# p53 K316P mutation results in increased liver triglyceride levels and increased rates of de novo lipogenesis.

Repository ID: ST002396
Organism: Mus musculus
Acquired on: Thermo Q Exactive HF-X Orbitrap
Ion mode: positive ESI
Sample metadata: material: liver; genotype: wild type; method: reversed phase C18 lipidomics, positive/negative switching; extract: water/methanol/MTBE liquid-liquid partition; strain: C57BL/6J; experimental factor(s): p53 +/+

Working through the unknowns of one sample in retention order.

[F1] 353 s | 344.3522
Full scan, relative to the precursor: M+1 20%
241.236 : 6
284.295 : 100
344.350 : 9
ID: Best ion formula, uncertain: C21H46NO2+. (p = 0.59).
Fragment ions: 344.350: C21H46NO2+ (precursor) | 284.295: C18H38NO+ loss of C3H8O

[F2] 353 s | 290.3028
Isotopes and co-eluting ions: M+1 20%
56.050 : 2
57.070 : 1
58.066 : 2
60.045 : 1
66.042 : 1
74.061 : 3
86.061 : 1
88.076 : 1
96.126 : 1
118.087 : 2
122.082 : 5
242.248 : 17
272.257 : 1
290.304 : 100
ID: Low-mass fragments fit 88.076 C4H10NO+, 86.061 C4H8NO+, 74.061 C3H8NO+, 58.066 C3H8N+, 57.070 C4H9+, 56.050 C3H6N+. No confident formula. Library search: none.

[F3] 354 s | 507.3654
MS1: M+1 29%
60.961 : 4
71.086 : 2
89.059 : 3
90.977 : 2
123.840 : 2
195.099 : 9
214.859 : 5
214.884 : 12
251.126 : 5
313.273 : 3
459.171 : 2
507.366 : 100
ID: Ion formula C28H52NaO6+; adduct and structure open. This scan alone may not settle the call.
